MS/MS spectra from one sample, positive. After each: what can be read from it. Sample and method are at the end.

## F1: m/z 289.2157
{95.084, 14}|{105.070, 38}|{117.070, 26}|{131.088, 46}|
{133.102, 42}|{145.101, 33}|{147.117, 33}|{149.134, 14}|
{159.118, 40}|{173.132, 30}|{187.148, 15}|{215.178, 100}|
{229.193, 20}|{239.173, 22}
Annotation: Ion formula probably C19H29O2+. RT 443 s.

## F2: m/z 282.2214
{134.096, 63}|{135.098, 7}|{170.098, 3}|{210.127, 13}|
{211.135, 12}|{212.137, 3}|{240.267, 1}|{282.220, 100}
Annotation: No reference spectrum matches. Formula candidates: C20H28N+ 0.75. Top candidate: [M+H]+ of C20H27N. Under C20H28N+: assigned ions: 210.127 C15H16N+, 134.096 C9H12N+. RT 455 s.

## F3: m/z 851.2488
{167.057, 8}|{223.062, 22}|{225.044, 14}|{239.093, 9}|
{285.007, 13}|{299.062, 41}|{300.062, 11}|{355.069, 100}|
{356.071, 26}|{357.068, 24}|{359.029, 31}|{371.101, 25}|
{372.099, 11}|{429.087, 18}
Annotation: Likely siloxane background ion. Estimated probability 0.95. RT 564 s.

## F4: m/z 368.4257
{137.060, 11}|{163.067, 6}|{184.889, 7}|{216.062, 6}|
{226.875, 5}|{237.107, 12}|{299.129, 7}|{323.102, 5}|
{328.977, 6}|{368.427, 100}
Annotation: Ion formula probably C25H54N+. RT 689 s.

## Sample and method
Species named by the depositors: Coral
Mass spectrometer: Q Exactive
Data set: Coral Organelles
Accession: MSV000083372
